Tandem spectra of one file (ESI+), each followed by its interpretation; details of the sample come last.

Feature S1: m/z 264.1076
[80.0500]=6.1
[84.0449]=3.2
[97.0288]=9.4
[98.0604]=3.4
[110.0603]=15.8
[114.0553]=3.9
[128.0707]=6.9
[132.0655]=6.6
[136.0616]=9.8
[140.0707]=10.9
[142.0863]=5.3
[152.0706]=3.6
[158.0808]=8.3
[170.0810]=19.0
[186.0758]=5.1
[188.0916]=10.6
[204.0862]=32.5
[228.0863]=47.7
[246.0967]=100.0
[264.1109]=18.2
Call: Likely formula C10H17NO7 ([M+H]+, ion C10H18NO7+). Observed at 0.3 min.
Assigned peaks: 264.1109 C10H18NO7+ precursor | 228.0863 C10H14NO5+ (loss of 2 H2O) | 204.0862 C8H14NO5+ (loss of C2H4O2) | 188.0916 C8H14NO4+ (loss of C2H4O3) | 186.0758 C8H12NO4+ (loss of C2H6O3) | 170.0810 C8H12NO3+ (loss of C2H6O4) | 158.0808 C7H12NO3+ | 142.0863 C7H12NO2+ | 140.0707 C7H10NO2+ | 136.0616 C4H10NO4+ | 132.0655 C5H10NO3+ | 128.0707 C6H10NO2+ | 110.0603 C6H8NO+ | 97.0288 C5H5O2+ | 80.0500 C5H6N+

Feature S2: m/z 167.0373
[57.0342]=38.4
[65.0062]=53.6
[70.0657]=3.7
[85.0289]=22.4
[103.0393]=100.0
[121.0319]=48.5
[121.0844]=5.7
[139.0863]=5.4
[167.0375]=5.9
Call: Likely formula C5H10O4S ([M+H]+, ion C5H11O4S+). Observed at 0.3 min.
Assigned peaks: 167.0375 C5H11O4S+ precursor | 121.0319 C4H9O2S+ (loss of CH2O2) | 103.0393 C4H7O3+ (loss of CH4OS) | 85.0289 C4H5O2+ (loss of CH6O2S) | 65.0062 CH5OS+ | 57.0342 C3H5O+
Ranked candidates for C5H10O4S [M+H]+: 2-hydroxy-4-methylsulfinylbutanoic acid, CS(=O)CCC(O)C(=O)O, p=0.26 | none of these, p=0.74

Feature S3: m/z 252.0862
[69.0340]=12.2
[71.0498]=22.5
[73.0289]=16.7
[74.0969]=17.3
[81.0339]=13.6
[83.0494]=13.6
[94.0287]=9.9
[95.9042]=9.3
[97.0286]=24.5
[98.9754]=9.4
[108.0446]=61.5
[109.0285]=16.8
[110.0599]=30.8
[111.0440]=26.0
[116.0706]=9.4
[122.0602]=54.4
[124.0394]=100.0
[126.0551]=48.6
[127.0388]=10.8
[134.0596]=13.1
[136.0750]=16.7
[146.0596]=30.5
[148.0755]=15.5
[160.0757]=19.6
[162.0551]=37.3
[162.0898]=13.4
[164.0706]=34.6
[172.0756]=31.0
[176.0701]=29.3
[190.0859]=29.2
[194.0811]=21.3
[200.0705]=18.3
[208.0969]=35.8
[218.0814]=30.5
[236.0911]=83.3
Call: Precursor loses CO2 to 208.0969. Low-mass fragments fit 172.0756 C11H10NO+, 160.0757 C10H10NO+, 127.0388 C6H7O3+, 126.0551 C6H8NO2+, 124.0394 C6H6NO2+, 122.0602 C7H8NO+, 116.0706 C5H10NO2+, 111.0440 C6H7O2+, 110.0599 C6H8NO+, 109.0285 C6H5O2+, 108.0446 C6H6NO+, 97.0286 C5H5O2+, 94.0287 C5H4NO+, 83.0494 C5H7O+, 81.0339 C5H5O+, 74.0969 C4H12N+, 73.0289 C3H5O2+, 71.0498 C4H7O+, 69.0340 C4H5O+. Observed at 0.3 min.

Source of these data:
The study covers: Botrytis cinerea, Bacillus subtilis
Acquired on: Q Exactive HF
Preparation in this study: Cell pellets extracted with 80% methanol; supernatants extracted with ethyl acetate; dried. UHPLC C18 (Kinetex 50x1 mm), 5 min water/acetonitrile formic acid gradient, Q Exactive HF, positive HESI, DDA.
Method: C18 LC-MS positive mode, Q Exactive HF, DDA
Dataset: Botrytis-Bacillus - Interaction
Keywords: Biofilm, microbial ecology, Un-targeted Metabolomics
